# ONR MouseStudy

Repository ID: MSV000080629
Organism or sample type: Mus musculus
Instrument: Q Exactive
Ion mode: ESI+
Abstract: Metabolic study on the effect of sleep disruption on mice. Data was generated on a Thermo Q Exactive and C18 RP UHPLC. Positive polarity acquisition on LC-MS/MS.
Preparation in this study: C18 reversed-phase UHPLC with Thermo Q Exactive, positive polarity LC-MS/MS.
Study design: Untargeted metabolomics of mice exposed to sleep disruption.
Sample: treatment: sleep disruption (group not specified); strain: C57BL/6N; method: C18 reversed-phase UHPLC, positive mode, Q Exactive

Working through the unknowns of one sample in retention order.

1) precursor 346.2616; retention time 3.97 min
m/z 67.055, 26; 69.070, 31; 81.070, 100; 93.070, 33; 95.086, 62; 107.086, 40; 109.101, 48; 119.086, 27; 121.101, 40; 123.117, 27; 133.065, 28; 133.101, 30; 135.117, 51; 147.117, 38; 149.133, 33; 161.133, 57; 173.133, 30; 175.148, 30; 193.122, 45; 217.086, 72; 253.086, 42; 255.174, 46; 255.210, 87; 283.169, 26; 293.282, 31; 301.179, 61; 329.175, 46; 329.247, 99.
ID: Low-mass fragments fit 135.117 C10H15+, 123.117 C9H15+, 119.086 C9H11+, 109.101 C8H13+, 107.086 C8H11+, 95.086 C7H11+, 93.070 C7H9+, 81.070 C6H9+, 69.070 C5H9+, 67.055 C5H7+. No confident formula. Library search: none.

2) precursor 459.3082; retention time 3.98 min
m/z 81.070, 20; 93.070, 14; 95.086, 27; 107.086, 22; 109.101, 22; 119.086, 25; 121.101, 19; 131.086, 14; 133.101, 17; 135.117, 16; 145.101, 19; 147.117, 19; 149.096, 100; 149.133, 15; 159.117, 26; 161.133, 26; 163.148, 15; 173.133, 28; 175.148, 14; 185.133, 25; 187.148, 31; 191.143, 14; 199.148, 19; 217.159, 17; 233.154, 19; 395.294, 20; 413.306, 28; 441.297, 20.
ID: Ion formula probably C28H43O5+. A better scan would help confirm this. (p = 0.86).
Peaks: 413.306 C27H41O3+ loss of CH2O2; 395.294 C27H39O2+ loss of CH2O2 + H2O; 233.154 C15H21O2+; 217.159 C15H21O+; 199.148 C15H19+; 191.143 C13H19O+; 187.148 C14H19+; 185.133 C14H17+; 175.148 C13H19+; 173.133 C13H17+; 163.148 C12H19+; 161.133 C12H17+; 159.117 C12H15+; 149.133 C11H17+; 149.096 C10H13O+; 147.117 C11H15+; 145.101 C11H13+; 135.117 C10H15+; 131.086 C10H11+; 119.086 C9H11+; 109.101 C8H13+; 107.086 C8H11+; 95.086 C7H11+; 93.070 C7H9+; 81.070 C6H9+

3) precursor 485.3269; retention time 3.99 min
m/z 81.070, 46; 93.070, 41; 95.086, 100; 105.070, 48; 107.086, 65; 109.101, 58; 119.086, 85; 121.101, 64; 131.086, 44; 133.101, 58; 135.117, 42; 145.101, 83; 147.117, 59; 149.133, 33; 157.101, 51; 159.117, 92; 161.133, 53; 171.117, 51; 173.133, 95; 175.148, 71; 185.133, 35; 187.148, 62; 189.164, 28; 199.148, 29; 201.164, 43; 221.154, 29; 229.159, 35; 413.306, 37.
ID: Likely formula C30H44O5 ([M+H]+, ion C30H45O5+). (p = 0.84).
Peaks: 413.306 C27H41O3+ loss of C3H4O2; 229.159 C16H21O+; 221.154 C14H21O2+; 201.164 C15H21+; 199.148 C15H19+; 189.164 C14H21+; 187.148 C14H19+; 185.133 C14H17+; 175.148 C13H19+; 173.133 C13H17+; 171.117 C13H15+; 161.133 C12H17+; 159.117 C12H15+; 157.101 C12H13+; 149.133 C11H17+; 147.117 C11H15+; 145.101 C11H13+; 135.117 C10H15+; 131.086 C10H11+; 119.086 C9H11+; 109.101 C8H13+; 107.086 C8H11+; 105.070 C8H9+; 95.086 C7H11+; 93.070 C7H9+; 81.070 C6H9+
